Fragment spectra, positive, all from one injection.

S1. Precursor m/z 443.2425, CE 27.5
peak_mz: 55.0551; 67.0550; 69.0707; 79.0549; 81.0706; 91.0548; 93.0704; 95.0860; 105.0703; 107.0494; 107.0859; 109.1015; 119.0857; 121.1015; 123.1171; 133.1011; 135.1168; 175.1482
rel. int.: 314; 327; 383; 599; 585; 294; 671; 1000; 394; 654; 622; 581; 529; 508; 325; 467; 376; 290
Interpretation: Best ion formula, uncertain: C24H36NaO6+. (p = 0.50).
Fragment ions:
- 55.0551: C4H7+
- 67.0550: C5H7+
- 69.0707: C5H9+
- 79.0549: C6H7+
- 81.0706: C6H9+
- 91.0548: C7H7+
- 93.0704: C7H9+
- 95.0860: C7H11+
- 105.0703: C8H9+
- 107.0494: C7H7O+
- 107.0859: C8H11+
- 109.1015: C8H13+
- 119.0857: C9H11+
- 121.1015: C9H13+
- 123.1171: C9H15+
- 133.1011: C10H13+
- 135.1168: C10H15+
- 175.1482: C13H19+

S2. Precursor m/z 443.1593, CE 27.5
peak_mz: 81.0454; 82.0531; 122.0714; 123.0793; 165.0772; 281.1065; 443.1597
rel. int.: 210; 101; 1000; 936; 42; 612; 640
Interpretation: Best ion formula, uncertain: C18H27N4O7S+. (p = 0.67).
Chance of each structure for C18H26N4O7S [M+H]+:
- Cc1ncc(Cn2c(C)c(CCOC3OC(CO)C(O)C(O)C3O)sc2=O)c(N)n1 (in silico): 17%
- not listed: 83%
Fragment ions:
- 81.0454: C4H5N2+
- 122.0714: C6H8N3+
- 123.0793: C6H9N3+•
- 165.0772: C7H9N4O+
- 281.1065: C12H17N4O2S+
- 443.1597: precursor

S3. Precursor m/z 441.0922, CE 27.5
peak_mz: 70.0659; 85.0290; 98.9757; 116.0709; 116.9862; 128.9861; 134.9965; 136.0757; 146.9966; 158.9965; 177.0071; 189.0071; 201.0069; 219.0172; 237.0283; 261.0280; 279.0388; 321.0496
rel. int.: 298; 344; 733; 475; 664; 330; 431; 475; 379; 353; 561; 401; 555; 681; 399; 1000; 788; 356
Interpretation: Reads as metal adduct ion. (p = 0.61).

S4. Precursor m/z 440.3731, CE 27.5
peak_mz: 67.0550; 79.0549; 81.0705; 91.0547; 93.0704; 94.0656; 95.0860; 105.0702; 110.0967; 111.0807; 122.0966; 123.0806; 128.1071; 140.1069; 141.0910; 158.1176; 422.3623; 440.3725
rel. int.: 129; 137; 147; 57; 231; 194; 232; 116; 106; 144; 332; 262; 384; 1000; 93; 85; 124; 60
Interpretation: Best ion formula, uncertain: C26H50NO4+. (p = 0.83).
Fragment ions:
- 67.0550: C5H7+
- 79.0549: C6H7+
- 81.0705: C6H9+
- 91.0547: C7H7+
- 93.0704: C7H9+
- 94.0656: C6H8N+
- 95.0860: C7H11+
- 105.0702: C8H9+
- 110.0967: C7H12N+
- 111.0807: C7H11O+
- 122.0966: C8H12N+
- 123.0806: C8H11O+
- 128.1071: C7H14NO+
- 140.1069: C8H14NO+
- 141.0910: C8H13O2+
- 158.1176: C8H16NO2+
- 422.3623: C26H48NO3+
- 440.3725: precursor

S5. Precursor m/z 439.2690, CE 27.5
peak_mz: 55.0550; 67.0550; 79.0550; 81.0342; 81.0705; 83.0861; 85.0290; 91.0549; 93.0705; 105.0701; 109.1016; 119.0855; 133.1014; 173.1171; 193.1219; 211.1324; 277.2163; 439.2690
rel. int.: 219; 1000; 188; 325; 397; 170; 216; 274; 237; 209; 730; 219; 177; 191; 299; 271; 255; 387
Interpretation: Likely formula C24H38O7 ([M+H]+, ion C24H39O7+). (p = 0.75).
Fragment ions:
- 55.0550: C4H7+
- 67.0550: C5H7+
- 79.0550: C6H7+
- 81.0342: C5H5O+
- 81.0705: C6H9+
- 83.0861: C6H11+
- 85.0290: C4H5O2+
- 91.0549: C7H7+
- 93.0705: C7H9+
- 105.0701: C8H9+
- 109.1016: C8H13+
- 119.0855: C9H11+
- 133.1014: C10H13+
- 173.1171: C9H17O3+
- 193.1219: C12H17O2+
- 211.1324: C12H19O3+
- 277.2163: C18H29O2+
- 439.2690: precursor

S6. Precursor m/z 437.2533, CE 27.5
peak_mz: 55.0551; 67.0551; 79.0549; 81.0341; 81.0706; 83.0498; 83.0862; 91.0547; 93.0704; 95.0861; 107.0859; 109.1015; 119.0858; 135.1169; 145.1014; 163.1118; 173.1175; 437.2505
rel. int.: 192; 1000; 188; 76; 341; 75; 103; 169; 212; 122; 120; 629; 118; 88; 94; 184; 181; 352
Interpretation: Best ion formula, uncertain: C24H37O7+. (p = 0.59).
Fragment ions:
- 55.0551: C4H7+
- 67.0551: C5H7+
- 79.0549: C6H7+
- 81.0341: C5H5O+
- 81.0706: C6H9+
- 83.0498: C5H7O+
- 83.0862: C6H11+
- 91.0547: C7H7+
- 93.0704: C7H9+
- 95.0861: C7H11+
- 107.0859: C8H11+
- 109.1015: C8H13+
- 119.0858: C9H11+
- 135.1169: C10H15+
- 145.1014: C11H13+
- 163.1118: C11H15O+
- 173.1175: C9H17O3+
- 437.2505: precursor

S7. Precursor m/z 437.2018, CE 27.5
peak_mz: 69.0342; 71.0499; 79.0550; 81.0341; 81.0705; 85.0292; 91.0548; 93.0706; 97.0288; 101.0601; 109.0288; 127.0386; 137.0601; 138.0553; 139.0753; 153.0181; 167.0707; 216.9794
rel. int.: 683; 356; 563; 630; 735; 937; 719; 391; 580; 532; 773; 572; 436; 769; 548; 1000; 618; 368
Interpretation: Best ion formula, uncertain: C19H33O11+. (p = 0.59).
Fragment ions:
- 69.0342: C4H5O+
- 71.0499: C4H7O+
- 79.0550: C6H7+
- 81.0341: C5H5O+
- 81.0705: C6H9+
- 85.0292: C4H5O2+
- 91.0548: C7H7+
- 93.0706: C7H9+
- 97.0288: C5H5O2+
- 101.0601: C5H9O2+
- 109.0288: C6H5O2+
- 127.0386: C6H7O3+
- 137.0601: C8H9O2+
- 139.0753: C8H11O2+
- 153.0181: C7H5O4+
- 167.0707: C9H11O3+

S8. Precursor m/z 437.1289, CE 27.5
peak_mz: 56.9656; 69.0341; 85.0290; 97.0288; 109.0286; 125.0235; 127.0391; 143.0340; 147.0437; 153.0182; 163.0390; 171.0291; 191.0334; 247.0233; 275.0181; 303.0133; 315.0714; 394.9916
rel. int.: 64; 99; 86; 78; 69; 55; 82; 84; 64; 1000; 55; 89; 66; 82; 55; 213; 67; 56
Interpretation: By mass alone: 171.0291 C7H7O5+, 143.0340 C6H7O4+, 127.0391 C6H7O3+, 125.0235 C6H5O3+, 109.0286 C6H5O2+, 97.0288 C5H5O2+, 85.0290 C4H5O2+.

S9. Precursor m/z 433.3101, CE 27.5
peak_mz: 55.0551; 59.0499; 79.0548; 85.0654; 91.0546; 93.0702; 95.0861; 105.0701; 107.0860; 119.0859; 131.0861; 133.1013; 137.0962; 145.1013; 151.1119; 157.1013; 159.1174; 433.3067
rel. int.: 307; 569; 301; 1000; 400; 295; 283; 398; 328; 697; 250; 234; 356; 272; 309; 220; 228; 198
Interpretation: Best ion formula, uncertain: C30H41O2+. Class: Prenol lipids. (p = 0.81).
Chance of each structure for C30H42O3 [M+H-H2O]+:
- CC(C=CC=C(C)C=CC1=C(C)CC(O)CC1(C)C)=CC=CC=C(C)C=CC(=O)C(C)(C)O: 6%
- CC(C=CC=C(C)C=CC12OC1(C)CC(O)CC2(C)C)=CC=CC=C(C)C=CC=C(C)CO (in silico): 5%
- not listed: 89%
Fragment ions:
- 55.0551: C4H7+
- 59.0499: C3H7O+
- 79.0548: C6H7+
- 85.0654: C5H9O+
- 91.0546: C7H7+
- 93.0702: C7H9+
- 95.0861: C7H11+
- 105.0701: C8H9+
- 107.0860: C8H11+
- 119.0859: C9H11+
- 131.0861: C10H11+
- 133.1013: C10H13+
- 137.0962: C9H13O+
- 145.1013: C11H13+
- 151.1119: C10H15O+
- 157.1013: C12H13+
- 159.1174: C12H15+
- 433.3067: precursor

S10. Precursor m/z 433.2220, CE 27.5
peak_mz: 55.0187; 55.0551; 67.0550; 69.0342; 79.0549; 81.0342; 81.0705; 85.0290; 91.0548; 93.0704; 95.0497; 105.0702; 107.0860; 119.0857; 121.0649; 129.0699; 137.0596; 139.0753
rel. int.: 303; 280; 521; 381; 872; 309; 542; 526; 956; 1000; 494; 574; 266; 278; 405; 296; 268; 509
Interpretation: By mass alone: 129.0699 C10H9+, 121.0649 C8H9O+, 119.0857 C9H11+, 107.0860 C8H11+, 105.0702 C8H9+, 95.0497 C6H7O+, 93.0704 C7H9+, 91.0548 C7H7+.

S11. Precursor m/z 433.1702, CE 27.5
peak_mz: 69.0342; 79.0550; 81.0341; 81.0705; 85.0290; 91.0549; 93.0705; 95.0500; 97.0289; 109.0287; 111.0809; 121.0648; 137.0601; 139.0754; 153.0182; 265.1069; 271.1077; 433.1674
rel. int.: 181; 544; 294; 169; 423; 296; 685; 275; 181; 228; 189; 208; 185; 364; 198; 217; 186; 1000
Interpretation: By mass alone: 139.0754 C8H11O2+, 137.0601 C8H9O2+, 121.0648 C8H9O+, 111.0809 C7H11O+, 109.0287 C6H5O2+, 97.0289 C5H5O2+, 93.0705 C7H9+, 85.0290 C4H5O2+.

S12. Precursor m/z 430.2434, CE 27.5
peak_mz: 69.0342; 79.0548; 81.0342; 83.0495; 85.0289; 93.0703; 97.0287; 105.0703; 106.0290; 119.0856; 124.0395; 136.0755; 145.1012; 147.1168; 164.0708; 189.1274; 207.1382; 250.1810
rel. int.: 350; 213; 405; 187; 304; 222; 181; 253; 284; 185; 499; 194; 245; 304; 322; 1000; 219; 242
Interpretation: Best ion formula, uncertain: C21H36NO8+. (p = 0.80).
Fragment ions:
- 69.0342: C4H5O+
- 79.0548: C6H7+
- 81.0342: C5H5O+
- 83.0495: C5H7O+
- 85.0289: C4H5O2+
- 93.0703: C7H9+
- 97.0287: C5H5O2+
- 105.0703: C8H9+
- 106.0290: C6H4NO+
- 119.0856: C9H11+
- 124.0395: C6H6NO2+
- 136.0755: C8H10NO+
- 145.1012: C11H13+
- 147.1168: C11H15+
- 164.0708: C9H10NO2+
- 189.1274: C13H17O+
- 207.1382: C13H19O2+
- 250.1810: C15H24NO2+

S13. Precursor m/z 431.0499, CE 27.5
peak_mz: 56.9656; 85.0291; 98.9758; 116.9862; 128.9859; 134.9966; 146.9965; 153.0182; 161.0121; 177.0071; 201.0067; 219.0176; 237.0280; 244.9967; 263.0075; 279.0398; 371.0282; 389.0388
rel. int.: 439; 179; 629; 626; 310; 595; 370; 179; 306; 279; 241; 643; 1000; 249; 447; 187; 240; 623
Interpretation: Reads as calcium adduct ion (CaC15H19O12+). (p = 0.75).

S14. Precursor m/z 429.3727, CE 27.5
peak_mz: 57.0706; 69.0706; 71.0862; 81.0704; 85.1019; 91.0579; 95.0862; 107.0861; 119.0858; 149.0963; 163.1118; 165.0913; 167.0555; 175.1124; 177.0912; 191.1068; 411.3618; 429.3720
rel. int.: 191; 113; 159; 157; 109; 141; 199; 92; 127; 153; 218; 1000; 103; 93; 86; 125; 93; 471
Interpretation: Best ion formula, uncertain: C29H49O2+. Class: Prenol lipids. (p = 0.60).
Chance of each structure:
- Cc1c(C)c2c(c(C)c1O)C=CC(C)(CCCC(C)CCCC(C)CCCC(C)C)O2 as [M+H]+: 20%
- Tocopherylquinone, CC1=C(C)C(=O)C(CCC(C)(O)CCCC(C)CCCC(C)CCCC(C)C)=C(C)C1=O as [M+H-H2O]+: 6%
- Cc1c(C)c2c(c(C)c1O)CCC(C)(CCCC(C)CCCC(C)CCCC(C)(C)O)O2 as [M+H-H2O]+: 4%
- not listed: 70%
Fragment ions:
- 57.0706: C4H9+
- 69.0706: C5H9+
- 71.0862: C5H11+
- 81.0704: C6H9+
- 85.1019: C6H13+
- 95.0862: C7H11+
- 107.0861: C8H11+
- 119.0858: C9H11+
- 149.0963: C10H13O+
- 163.1118: C11H15O+
- 165.0913: C10H13O2+
- 175.1124: C12H15O+
- 177.0912: C11H13O2+
- 191.1068: C12H15O2+
- 411.3618: C29H47O+
- 429.3720: precursor

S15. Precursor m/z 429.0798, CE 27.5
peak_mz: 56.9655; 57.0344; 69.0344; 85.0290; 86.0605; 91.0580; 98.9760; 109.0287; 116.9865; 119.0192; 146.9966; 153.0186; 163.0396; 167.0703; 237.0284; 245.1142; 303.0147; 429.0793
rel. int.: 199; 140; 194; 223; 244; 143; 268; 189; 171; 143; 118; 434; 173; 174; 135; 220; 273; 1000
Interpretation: By mass alone: 109.0287 C6H5O2+, 86.0605 C4H8NO+.

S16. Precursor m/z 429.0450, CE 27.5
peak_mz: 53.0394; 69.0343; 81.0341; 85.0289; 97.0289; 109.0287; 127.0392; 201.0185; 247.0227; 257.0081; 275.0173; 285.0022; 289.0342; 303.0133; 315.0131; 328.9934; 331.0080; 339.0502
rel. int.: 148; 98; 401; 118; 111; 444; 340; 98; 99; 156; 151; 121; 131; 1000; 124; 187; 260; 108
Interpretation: Likely formula C20H12O11 ([M+H]+, ion C20H13O11+). (p = 0.82).
Fragment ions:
- 53.0394: C4H5+
- 69.0343: C4H5O+
- 81.0341: C5H5O+
- 85.0289: C4H5O2+
- 97.0289: C5H5O2+
- 109.0287: C6H5O2+
- 289.0342: C14H9O7+
- 339.0502: C18H11O7+

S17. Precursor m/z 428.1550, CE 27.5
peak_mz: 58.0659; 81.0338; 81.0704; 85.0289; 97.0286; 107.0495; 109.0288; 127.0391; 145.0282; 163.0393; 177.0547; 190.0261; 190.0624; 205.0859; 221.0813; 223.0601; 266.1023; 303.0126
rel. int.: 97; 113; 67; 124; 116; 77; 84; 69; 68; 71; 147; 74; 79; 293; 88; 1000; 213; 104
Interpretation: Best ion formula, uncertain: C19H26NO10+. (p = 0.81).
Fragment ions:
- 81.0338: C5H5O+
- 81.0704: C6H9+
- 85.0289: C4H5O2+
- 97.0286: C5H5O2+
- 107.0495: C7H7O+
- 109.0288: C6H5O2+
- 127.0391: C6H7O3+
- 145.0282: C9H5O2+
- 163.0393: C9H7O3+
- 177.0547: C10H9O3+
- 205.0859: C12H13O3+
- 221.0813: C12H13O4+
- 223.0601: C11H11O5+
- 266.1023: C13H16NO5+

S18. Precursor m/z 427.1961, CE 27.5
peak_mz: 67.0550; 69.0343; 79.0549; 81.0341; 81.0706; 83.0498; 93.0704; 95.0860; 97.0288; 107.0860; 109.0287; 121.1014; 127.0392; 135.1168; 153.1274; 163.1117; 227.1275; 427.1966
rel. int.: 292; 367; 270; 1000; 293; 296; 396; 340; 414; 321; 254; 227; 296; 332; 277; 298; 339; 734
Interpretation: Best ion formula, uncertain: C21H31O9+. (p = 0.81).
Fragment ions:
- 67.0550: C5H7+
- 69.0343: C4H5O+
- 79.0549: C6H7+
- 81.0341: C5H5O+
- 81.0706: C6H9+
- 83.0498: C5H7O+
- 93.0704: C7H9+
- 95.0860: C7H11+
- 97.0288: C5H5O2+
- 107.0860: C8H11+
- 109.0287: C6H5O2+
- 121.1014: C9H13+
- 127.0392: C6H7O3+
- 135.1168: C10H15+
- 153.1274: C10H17O+
- 163.1117: C11H15O+
- 227.1275: C12H19O4+
- 427.1966: precursor

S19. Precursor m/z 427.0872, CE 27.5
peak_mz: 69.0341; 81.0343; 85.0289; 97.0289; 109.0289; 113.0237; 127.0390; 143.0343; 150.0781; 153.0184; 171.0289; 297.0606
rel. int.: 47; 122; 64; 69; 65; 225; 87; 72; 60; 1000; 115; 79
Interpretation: [M+H]+ of C18H18O12; a weak lead is O=C(OCC1OC(Oc2coccc2=O)C(O)C(O)C1O)c1cc(O)c(O)c(O)c1 or something close to it. (p = 0.67).
Chance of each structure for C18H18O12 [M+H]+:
- O=C(OCC1OC(Oc2coccc2=O)C(O)C(O)C1O)c1cc(O)c(O)c(O)c1: 67%
- not listed: 33%
Fragment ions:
- 69.0341: C4H5O+
- 81.0343: C5H5O+
- 85.0289: C4H5O2+
- 97.0289: C5H5O2+
- 109.0289: C6H5O2+
- 113.0237: C5H5O3+
- 127.0390: C6H7O3+
- 143.0343: C6H7O4+
- 153.0184: C7H5O4+
- 171.0289: C7H7O5+
- 297.0606: C13H13O8+

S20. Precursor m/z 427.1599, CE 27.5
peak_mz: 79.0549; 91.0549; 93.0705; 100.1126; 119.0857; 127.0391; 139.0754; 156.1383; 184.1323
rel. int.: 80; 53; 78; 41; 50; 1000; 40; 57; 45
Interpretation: Likely formula C20H26O10 ([M+H]+, ion C20H27O10+). (p = 0.89).
Chance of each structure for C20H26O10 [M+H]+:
- Cc1occc(=O)c1OC1OC(COC(=O)CC2=CCC(O)CC2)C(O)C(O)C1O (in silico): 13%
- not listed: 87%
Fragment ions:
- 79.0549: C6H7+
- 91.0549: C7H7+
- 93.0705: C7H9+
- 119.0857: C9H11+
- 127.0391: C6H7O3+
- 139.0754: C8H11O2+

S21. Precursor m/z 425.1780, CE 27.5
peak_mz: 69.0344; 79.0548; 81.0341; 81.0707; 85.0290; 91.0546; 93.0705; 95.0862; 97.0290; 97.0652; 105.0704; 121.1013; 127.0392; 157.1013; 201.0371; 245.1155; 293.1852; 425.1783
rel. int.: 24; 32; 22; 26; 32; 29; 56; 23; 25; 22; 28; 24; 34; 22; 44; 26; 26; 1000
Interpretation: Best ion formula, uncertain: C19H30NaO9+. (p = 0.61).
Chance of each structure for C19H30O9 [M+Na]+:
- CC(=O)C=CC12OC1(C)CC(O)C(OC1OC(CO)C(O)C(O)C1O)C2(C)C: 10%
- not listed: 90%
Fragment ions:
- 69.0344: C4H5O+
- 79.0548: C6H7+
- 81.0341: C5H5O+
- 81.0707: C6H9+
- 85.0290: C4H5O2+
- 91.0546: C7H7+
- 93.0705: C7H9+
- 95.0862: C7H11+
- 97.0290: C5H5O2+
- 97.0652: C6H9O+
- 105.0704: C8H9+
- 121.1013: C9H13+
- 127.0392: C6H7O3+
- 157.1013: C12H13+
- 201.0371: C6H10NaO6+
- 245.1155: C13H18NaO3+
- 425.1783: precursor

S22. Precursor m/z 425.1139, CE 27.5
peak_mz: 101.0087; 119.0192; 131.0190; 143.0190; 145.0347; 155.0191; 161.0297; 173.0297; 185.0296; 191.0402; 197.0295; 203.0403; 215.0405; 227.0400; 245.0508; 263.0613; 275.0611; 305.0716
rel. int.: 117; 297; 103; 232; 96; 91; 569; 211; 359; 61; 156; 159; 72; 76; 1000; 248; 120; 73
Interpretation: Neutral losses: C6H10O5 to 263.0613, C6H12O6 to 245.0508, C12H20O10 to 101.0087. Formula candidates: C20H22N2NaO5S+ 0.11.

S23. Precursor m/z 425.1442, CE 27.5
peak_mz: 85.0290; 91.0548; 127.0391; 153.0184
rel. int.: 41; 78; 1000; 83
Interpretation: Best ion formula, uncertain: C20H25O10+. (p = 0.87).
Fragment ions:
- 85.0290: C4H5O2+
- 91.0548: C7H7+
- 127.0391: C6H7O3+
- 153.0184: C7H5O4+

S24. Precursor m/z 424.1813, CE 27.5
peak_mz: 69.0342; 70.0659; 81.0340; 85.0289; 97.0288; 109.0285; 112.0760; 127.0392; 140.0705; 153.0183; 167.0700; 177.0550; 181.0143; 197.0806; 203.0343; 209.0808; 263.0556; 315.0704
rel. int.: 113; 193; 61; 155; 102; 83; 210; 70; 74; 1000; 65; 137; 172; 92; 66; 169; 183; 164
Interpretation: Likely formula C17H29NO11 ([M+H]+, ion C17H30NO11+). (p = 0.76).
Chance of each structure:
- Neolinustatin, CCC(C)(C#N)OC1OC(COC2OC(CO)C(O)C(O)C2O)C(O)C(O)C1O as [M+H]+: 9%
- 5,9-epi-penstemoside, COC(=O)C1=COC(OC2OC(CO)C(O)C(O)C2O)C2C(C)CC(O)C12O as [M+NH4]+: 8%
- COc1cc(C(O)C(O)CO)cc(OC)c1OC1OC(CO)C(O)C(O)C1O as [M+NH4]+: 6%
- not listed: 77%
Fragment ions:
- 69.0342: C4H5O+
- 70.0659: C4H8N+
- 81.0340: C5H5O+
- 85.0289: C4H5O2+
- 97.0288: C5H5O2+
- 109.0285: C6H5O2+
- 112.0760: C6H10NO+
- 127.0392: C6H7O3+
- 140.0705: C7H10NO2+
- 153.0183: C7H5O4+
- 167.0700: C9H11O3+
- 177.0550: C10H9O3+
- 181.0143: C8H5O5+
- 197.0806: C10H13O4+
- 203.0343: C11H7O4+
- 209.0808: C11H13O4+

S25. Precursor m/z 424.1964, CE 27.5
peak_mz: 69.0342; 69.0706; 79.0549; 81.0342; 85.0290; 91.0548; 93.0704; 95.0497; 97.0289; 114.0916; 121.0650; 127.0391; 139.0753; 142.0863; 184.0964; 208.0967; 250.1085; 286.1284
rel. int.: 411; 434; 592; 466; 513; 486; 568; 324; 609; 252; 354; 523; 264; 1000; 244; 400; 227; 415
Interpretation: Best ion formula, uncertain: C21H30NO8+. (p = 0.88).
Fragment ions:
- 69.0342: C4H5O+
- 69.0706: C5H9+
- 79.0549: C6H7+
- 81.0342: C5H5O+
- 85.0290: C4H5O2+
- 91.0548: C7H7+
- 93.0704: C7H9+
- 95.0497: C6H7O+
- 97.0289: C5H5O2+
- 114.0916: C6H12NO+
- 121.0650: C8H9O+
- 127.0391: C6H7O3+
- 139.0753: C8H11O2+
- 142.0863: C7H12NO2+
- 184.0964: C9H14NO3+
- 208.0967: C11H14NO3+
- 250.1085: C13H16NO4+
- 286.1284: C13H20NO6+

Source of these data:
Study organism: Triadica sebifera
Acquired on: Q Exactive
Title: Reference metabolome of Triadica sebifera, several tissues, redundant spectra removed
